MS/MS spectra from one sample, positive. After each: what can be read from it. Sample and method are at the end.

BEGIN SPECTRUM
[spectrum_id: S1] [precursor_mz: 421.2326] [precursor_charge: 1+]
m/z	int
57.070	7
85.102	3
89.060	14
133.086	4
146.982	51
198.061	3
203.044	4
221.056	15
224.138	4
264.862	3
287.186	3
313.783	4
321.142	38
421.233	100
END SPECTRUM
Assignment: [M+Na]+ of C18H39O7P, probably Tri(butoxyethyl)phosphate, CCCCOCCOP(=O)(OCCOCCCC)OCCOCCCC. Class: Organic phosphoric acids and derivatives. Confidence 0.87. Eluted at 7.8 min.
Peak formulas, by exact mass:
- 57.070: C4H9+ (*CCCC)
- 85.102: C6H13+
- 89.060: C4H9O2+
- 133.086: C6H13O3+
- 146.982: C2H5NaO4P+
- 203.044: C6H13NaO4P+
- 221.056: C6H15NaO5P+
- 321.142: C12H27NaO6P+
- 421.233: C18H39NaO7P+ (precursor)
Chance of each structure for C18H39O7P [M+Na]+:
- Tri(butoxyethyl)phosphate, CCCCOCCOP(=O)(OCCOCCCC)OCCOCCCC (0.87)
- other (0.13)

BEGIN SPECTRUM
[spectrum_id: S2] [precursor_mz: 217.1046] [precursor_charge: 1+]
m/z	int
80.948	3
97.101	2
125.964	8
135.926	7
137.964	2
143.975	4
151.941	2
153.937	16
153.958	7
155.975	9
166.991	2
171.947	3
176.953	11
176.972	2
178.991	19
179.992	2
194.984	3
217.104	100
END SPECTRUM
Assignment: Best ion formula, uncertain: C8H18NaO5+. This scan alone may not settle the call. Eluted at 7.8 min.

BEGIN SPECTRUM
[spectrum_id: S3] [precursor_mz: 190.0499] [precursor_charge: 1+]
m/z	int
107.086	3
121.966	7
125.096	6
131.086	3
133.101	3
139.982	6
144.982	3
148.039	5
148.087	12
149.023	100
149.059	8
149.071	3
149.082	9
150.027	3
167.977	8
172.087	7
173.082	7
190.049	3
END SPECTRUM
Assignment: Best ion formula, uncertain: C10H8NO3+. This ion alone may not settle the call. Confidence 0.85. Eluted at 7.8 min.
Peak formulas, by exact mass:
- 148.039: C8H6NO2+ (loss of C2H2O)
- 149.023: C8H5O3+ (loss of C2H3N)
- 190.049: C10H8NO3+ (precursor)

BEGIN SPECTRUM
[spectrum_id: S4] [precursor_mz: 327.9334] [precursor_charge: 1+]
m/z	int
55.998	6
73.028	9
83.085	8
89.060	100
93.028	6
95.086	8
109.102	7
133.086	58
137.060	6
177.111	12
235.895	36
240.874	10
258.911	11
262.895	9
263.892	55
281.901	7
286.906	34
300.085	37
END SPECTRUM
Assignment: Likely inorganic or metal-containing ion. This scan alone may not settle the call. Confidence 0.70. Eluted at 7.8 min.

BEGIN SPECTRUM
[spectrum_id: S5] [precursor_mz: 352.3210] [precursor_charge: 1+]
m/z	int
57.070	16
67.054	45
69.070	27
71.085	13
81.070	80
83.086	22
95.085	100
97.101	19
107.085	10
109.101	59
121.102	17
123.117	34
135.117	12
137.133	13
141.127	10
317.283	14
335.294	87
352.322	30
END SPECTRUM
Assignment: Tentatively the lipid FA 22:3 (C22H38O2, [M+NH4]+). Confidence 0.51. Eluted at 7.8 min.
Peak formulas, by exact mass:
- 57.070: C4H9+
- 67.054: C5H7+
- 69.070: C5H9+
- 71.085: C5H11+
- 81.070: C6H9+
- 83.086: C6H11+
- 95.085: C7H11+
- 97.101: C7H13+
- 107.085: C8H11+
- 109.101: C8H13+
- 121.102: C9H13+
- 123.117: C9H15+
- 135.117: C10H15+
- 137.133: C10H17+
- 141.127: C9H17O+
- 317.283: C22H37O+ (loss of H2O + NH3)
- 335.294: C22H39O2+ (loss of NH3)
- 352.322: C22H42NO2+ (precursor)

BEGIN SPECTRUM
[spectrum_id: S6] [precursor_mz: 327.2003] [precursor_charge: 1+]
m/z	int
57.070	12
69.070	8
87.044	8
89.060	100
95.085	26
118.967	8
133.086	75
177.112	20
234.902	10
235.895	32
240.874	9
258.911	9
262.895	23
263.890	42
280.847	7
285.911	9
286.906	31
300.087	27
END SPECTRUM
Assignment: [M+H]+ of C14H30O8; best candidate, uncertain: heptaethylene glycol, OCCOCCOCCOCCOCCOCCOCCO. Confidence 0.61. Eluted at 7.8 min.
Peak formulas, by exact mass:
- 57.070: C4H9+
- 69.070: C5H9+
- 87.044: C4H7O2+
- 89.060: C4H9O2+
- 95.085: C7H11+
- 133.086: C6H13O3+
- 177.112: C8H17O4+
Chance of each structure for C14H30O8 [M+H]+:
- heptaethylene glycol, OCCOCCOCCOCCOCCOCCOCCO (0.61)
- other (0.39)

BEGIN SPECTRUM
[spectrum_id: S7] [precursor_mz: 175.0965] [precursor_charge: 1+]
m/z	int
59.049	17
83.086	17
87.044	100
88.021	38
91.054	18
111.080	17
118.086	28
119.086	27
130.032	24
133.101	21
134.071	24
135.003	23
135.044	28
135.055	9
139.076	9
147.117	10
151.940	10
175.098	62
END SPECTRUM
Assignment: Ion C8H15O4+, likely [M+H]+ of C8H14O4; structure open. Eluted at 7.8 min.

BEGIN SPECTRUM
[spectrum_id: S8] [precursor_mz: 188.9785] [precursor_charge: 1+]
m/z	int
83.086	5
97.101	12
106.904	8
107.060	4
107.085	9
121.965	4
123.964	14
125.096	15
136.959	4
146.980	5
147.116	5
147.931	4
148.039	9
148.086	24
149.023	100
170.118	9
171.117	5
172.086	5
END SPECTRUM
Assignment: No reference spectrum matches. No confident formula. Eluted at 7.9 min.

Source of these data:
Acquired on: Q Exactive
Run type: standard
Method: C18 positive ESI Q Exactive Plus
Title: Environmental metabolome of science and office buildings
